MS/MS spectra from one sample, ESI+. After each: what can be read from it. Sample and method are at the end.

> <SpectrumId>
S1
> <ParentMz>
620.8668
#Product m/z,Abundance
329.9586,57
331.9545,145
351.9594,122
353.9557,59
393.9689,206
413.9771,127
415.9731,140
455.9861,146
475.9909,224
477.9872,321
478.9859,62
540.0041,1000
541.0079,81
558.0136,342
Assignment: Likely inorganic or metal-containing ion. Confidence 0.80. Retention time: 71 s.

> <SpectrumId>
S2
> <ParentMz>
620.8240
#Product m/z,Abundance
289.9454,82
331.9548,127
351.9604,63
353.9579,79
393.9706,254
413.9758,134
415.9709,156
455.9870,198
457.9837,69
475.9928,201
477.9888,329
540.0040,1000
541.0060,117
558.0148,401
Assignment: Likely inorganic or metal-containing ion. Confidence 0.80. Retention time: 128 s.

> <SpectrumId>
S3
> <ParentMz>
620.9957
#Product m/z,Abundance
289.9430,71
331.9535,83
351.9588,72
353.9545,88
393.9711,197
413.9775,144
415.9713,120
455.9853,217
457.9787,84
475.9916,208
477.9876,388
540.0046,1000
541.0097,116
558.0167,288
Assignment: Likely inorganic or metal-containing ion. Confidence 0.80. Retention time: 42 s.

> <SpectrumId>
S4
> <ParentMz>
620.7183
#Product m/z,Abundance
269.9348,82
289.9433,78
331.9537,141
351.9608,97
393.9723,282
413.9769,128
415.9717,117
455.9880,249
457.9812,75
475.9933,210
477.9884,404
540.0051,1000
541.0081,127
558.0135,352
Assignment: Likely inorganic or metal-containing ion. Confidence 0.80. Retention time: 98 s.

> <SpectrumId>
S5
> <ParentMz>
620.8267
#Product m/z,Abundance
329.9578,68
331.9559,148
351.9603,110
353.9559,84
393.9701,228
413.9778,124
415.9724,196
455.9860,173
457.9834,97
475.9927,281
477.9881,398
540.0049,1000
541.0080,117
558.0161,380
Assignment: Likely inorganic or metal-containing ion. Confidence 0.80. Retention time: 77 s.

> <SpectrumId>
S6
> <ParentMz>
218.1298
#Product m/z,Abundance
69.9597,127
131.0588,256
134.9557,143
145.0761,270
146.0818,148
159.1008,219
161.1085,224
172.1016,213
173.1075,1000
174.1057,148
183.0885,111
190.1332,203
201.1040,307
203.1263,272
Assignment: Ion C12H16N3O+, likely [M+H]+ of C12H15N3O; structure open. A better scan would help confirm this. Confidence 0.77. Retention time: 68 s.
Peak assignments: m/z 131.0588 C8H7N2+ (loss of C4H9NO); m/z 145.0761 C9H9N2+ (loss of C3H7NO); m/z 161.1085 C10H13N2+ (loss of C2H3NO); m/z 173.1075 C11H13N2+ (loss of CH3NO); m/z 190.1332 C11H16N3+ (loss of CO); m/z 201.1040 C12H13N2O+ (loss of NH3)

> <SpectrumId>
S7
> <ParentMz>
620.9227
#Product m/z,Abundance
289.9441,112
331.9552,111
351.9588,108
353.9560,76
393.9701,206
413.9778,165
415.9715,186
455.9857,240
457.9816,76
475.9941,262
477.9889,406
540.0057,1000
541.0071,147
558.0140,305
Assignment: Likely inorganic or metal-containing ion. Confidence 0.80. Retention time: 99 s.

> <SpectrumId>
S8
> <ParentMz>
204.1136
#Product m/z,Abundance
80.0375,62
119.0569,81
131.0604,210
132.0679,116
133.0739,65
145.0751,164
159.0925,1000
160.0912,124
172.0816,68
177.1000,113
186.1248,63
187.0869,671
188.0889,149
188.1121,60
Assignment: Ion C11H14N3O+, likely [M+H]+ of C11H13N3O; structure open. A better scan would help confirm this. Confidence 0.80. Retention time: 48 s.
Peak assignments: m/z 131.0604 C8H7N2+ (loss of C3H7NO); m/z 145.0751 C9H9N2+ (loss of C2H5NO); m/z 159.0925 C10H11N2+ (loss of CH3NO); m/z 187.0869 C11H11N2O+ (loss of NH3)

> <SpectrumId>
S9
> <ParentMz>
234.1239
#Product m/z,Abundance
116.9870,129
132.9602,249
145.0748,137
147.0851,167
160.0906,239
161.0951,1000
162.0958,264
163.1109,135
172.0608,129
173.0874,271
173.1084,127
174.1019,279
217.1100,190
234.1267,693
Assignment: Best ion formula, uncertain: C12H16N3O2+. Retention time: 49 s.

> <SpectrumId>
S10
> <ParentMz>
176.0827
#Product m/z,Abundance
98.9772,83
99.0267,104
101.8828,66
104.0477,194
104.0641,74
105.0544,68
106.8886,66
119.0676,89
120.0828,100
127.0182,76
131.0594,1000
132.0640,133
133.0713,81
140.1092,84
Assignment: Ion C9H10N3O+, likely [M+H]+ of C9H9N3O; structure open. A better scan would help confirm this. Confidence 0.90. Retention time: 37 s.
Peak assignments: m/z 104.0477 C7H6N+ (loss of C2H4N2O); m/z 131.0594 C8H7N2+ (loss of CH3NO)
Possible structures for C9H9N3O [M+H]+ (probability): 0.41 N-(1H-benzimidazol-2-ylmethyl)formamide, O=CNCc1nc2ccccc2[nH]1; 0.04 N-(2H-quinazolin-3-yl)formamide, O=CNN1C=c2ccccc2=NC1; 0.55 none of these

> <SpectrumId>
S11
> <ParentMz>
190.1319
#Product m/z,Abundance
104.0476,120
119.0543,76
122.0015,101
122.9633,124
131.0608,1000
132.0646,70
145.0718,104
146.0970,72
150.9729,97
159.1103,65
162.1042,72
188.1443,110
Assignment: Best ion formula, uncertain: C11H16N3+. A better scan would help confirm this. Confidence 0.71. Retention time: 56 s.
Peak assignments: m/z 104.0476 C7H6N+ (loss of C4H10N2); m/z 131.0608 C8H7N2+ (loss of C3H9N); m/z 146.0970 C10H12N+ (loss of CH4N2); m/z 162.1042 C9H12N3+ (loss of C2H4)

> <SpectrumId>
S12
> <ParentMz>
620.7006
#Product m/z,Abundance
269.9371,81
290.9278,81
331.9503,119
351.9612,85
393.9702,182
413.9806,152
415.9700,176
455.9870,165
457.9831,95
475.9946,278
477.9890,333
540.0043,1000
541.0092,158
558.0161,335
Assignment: Likely inorganic or metal-containing ion. Confidence 0.80. Retention time: 144 s.

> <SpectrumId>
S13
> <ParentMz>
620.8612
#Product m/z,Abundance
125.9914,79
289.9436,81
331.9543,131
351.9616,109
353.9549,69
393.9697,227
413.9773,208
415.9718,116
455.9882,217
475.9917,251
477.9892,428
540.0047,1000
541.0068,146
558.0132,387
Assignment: Likely inorganic or metal-containing ion. Confidence 0.80. Retention time: 7 s.

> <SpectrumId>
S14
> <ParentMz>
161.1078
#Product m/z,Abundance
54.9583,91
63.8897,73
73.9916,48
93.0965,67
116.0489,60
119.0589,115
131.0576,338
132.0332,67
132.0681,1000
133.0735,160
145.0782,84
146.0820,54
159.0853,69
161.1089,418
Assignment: [M+H]+ of C10H12N2, probably 2-propyl-1H-benzimidazole, CCCc1nc2ccccc2[nH]1. A better scan would help confirm this. Confidence 0.76. Retention time: 117 s.
Peak assignments: m/z 116.0489 C8H6N+ (loss of C2H7N); m/z 119.0589 C7H7N2+ (loss of C3H6); m/z 161.1089 precursor
Possible structures for C10H12N2 [M+H]+ (probability): 0.76 2-propyl-1H-benzimidazole, CCCc1nc2ccccc2[nH]1; 0.24 none of these

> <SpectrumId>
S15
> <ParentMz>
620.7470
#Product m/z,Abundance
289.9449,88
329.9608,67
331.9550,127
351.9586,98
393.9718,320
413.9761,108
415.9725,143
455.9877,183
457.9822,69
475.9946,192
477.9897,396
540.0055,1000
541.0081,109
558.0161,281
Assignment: Likely inorganic or metal-containing ion. Confidence 0.80. Retention time: 139 s.

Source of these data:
Instrument: impact
Preparation in this study: Sea surface water extracted on C18 or carbon solid phase; aerosol collected as sea spray; injections of 5-20 uL; reversed-phase LC on Bruker maXis Impact QTOF.
Material: sea surface water
Extract: carbon solid-phase filter
Method: injection 20 uL
Title: CAICE CARB C18 Aerosol Headspace Samples Maxis Impact LCMS Runs
Repository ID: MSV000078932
